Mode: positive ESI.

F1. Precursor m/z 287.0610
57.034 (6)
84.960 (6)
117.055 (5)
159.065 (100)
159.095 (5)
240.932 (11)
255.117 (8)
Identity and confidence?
Formula candidates: C8H15O11+, score 0.47. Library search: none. tR 7.5 min.

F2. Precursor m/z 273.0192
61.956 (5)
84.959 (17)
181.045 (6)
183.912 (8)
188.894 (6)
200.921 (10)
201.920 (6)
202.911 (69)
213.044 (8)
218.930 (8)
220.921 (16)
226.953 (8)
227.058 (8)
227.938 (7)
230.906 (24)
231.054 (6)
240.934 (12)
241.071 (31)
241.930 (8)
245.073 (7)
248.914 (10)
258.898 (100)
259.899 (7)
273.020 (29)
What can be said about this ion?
Likely inorganic or metal-containing ion. tR 7.4 min.

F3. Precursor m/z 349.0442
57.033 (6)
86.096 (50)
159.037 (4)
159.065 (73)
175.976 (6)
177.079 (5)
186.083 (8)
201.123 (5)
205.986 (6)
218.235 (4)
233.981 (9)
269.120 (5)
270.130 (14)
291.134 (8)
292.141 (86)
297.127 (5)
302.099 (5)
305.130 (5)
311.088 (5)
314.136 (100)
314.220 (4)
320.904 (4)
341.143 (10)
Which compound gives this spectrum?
No confident formula. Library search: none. tR 7.5 min.

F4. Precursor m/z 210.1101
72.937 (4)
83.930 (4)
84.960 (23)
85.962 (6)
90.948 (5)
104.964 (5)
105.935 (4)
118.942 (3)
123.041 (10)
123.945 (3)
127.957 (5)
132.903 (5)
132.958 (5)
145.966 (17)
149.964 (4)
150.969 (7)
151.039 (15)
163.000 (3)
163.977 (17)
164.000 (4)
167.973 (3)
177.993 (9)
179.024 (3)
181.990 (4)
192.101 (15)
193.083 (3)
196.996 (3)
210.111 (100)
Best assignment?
The ion is C9H17NNaO3+. Another ion of the same compound would help confirm this. tR 7.2 min.

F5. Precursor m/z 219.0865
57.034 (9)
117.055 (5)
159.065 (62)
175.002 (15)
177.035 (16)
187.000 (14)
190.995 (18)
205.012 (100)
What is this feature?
The ion is C9H15O6+. Some main peaks are unassigned, so the spectrum may be mixed. tR 7.5 min.

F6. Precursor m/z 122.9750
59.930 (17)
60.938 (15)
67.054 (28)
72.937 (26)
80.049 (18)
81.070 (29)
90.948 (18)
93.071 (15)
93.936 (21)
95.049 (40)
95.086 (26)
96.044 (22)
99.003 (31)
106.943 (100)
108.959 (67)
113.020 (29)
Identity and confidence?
Mass differences fit CH4O to 90.948. No confident formula. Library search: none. tR 7.2 min.

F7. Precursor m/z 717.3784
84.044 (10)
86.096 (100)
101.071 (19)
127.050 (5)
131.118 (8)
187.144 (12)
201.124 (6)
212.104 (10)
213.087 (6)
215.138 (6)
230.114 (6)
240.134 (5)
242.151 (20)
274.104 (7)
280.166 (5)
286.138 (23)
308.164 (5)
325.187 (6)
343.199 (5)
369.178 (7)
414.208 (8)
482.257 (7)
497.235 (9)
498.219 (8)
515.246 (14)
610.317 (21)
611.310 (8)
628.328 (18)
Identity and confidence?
No confident formula. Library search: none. tR 7.3 min.

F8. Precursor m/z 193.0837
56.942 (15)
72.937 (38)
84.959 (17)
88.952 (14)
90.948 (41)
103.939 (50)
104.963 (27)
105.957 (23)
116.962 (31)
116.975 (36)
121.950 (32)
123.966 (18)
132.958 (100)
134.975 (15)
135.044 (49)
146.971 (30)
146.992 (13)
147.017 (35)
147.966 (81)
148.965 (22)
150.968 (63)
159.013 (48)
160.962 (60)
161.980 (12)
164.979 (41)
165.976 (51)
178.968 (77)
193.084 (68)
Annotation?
The ion is C9H14NaO3+. May be an in-source fragment. Some main peaks are unassigned, so the spectrum may be mixed. tR 7.2 min.

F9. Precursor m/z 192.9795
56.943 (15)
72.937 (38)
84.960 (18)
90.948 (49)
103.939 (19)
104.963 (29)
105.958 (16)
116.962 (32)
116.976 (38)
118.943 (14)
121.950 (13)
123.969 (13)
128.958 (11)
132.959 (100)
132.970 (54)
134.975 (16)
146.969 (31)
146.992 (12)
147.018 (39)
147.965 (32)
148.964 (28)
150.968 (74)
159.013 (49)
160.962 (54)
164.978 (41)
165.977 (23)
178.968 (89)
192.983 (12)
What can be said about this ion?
Likely inorganic or metal-containing ion. tR 7.2 min.

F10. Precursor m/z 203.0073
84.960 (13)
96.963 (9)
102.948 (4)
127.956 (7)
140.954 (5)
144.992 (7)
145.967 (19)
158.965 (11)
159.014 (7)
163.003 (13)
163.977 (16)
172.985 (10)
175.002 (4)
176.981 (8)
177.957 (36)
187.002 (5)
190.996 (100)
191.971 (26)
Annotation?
Likely inorganic or metal-containing ion. tR 7.4 min.

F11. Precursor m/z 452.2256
84.081 (44) [C5H10N+]
123.117 (18) [C9H15+]
166.159 (28) [C11H20N+]
298.201 (100) [C16H28NO4+]
299.203 (6)
452.224 (42) [C21H35NNaO8+ (precursor)]
Which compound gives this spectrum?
[M+Na]+ of C21H35NO8; best candidate, uncertain: COC(=O)CCC(=O)OCCN1C(C)(C)CC(OC(=O)CCC(=O)OC)CC1(C)C. tR 7.2 min.
Structure candidates for C21H35NO8 [M+Na]+, most likely first: 52% COC(=O)CCC(=O)OCCN1C(C)(C)CC(OC(=O)CCC(=O)OC)CC1(C)C; 48% not listed

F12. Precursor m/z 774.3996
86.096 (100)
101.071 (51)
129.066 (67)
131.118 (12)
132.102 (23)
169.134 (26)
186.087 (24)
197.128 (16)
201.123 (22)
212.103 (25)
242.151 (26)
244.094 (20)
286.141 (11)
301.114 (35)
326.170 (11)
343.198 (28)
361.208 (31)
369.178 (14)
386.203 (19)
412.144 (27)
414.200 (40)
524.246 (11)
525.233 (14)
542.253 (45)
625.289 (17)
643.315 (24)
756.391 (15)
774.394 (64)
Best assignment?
No confident formula. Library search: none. tR 7.6 min.

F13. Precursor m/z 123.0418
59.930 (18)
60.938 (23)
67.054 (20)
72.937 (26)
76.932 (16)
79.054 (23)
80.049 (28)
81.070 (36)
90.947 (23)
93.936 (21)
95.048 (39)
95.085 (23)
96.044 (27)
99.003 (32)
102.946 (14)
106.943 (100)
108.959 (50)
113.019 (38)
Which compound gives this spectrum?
No confident formula. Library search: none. tR 7.5 min.

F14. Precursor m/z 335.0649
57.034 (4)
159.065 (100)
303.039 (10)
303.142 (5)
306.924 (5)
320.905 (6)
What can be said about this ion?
Mass differences fit CH4O to 303.039. Formula candidates: C9H21O9P2+, score 0.23. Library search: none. tR 7.5 min.

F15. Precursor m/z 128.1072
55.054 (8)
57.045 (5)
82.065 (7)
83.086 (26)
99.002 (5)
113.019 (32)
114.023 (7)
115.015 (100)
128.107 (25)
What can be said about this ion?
Tentative composition C7H14NO+. Some main peaks are unassigned, so the spectrum may be mixed. tR 7.5 min.

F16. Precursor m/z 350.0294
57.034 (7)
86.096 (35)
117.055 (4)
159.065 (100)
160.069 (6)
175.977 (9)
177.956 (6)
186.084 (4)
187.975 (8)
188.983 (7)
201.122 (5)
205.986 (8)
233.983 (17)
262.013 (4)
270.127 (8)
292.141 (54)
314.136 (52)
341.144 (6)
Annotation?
No confident formula. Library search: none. tR 7.5 min.

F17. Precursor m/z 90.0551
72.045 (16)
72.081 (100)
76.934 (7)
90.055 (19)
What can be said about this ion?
Ion C3H8NO2+, likely [M+H]+ of C3H7NO2; structure open. tR 7.3 min.

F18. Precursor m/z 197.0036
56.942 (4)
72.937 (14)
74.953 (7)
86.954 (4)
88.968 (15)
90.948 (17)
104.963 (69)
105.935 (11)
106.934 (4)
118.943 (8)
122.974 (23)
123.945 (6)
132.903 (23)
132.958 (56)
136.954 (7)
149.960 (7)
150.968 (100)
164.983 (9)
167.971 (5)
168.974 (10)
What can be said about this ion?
Likely inorganic or metal-containing ion. tR 7.5 min.

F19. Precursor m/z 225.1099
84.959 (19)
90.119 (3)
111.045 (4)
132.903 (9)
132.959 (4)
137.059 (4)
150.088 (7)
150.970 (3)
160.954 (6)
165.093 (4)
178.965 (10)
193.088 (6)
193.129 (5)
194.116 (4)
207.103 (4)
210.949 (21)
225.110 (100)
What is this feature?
The ion is C10H18NaO4+. A better scan would help confirm this. tR 7.6 min.

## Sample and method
Organism: Mus musculus
MS platform: Q Exactive HF
Run details: material: pancreatic islets
Study: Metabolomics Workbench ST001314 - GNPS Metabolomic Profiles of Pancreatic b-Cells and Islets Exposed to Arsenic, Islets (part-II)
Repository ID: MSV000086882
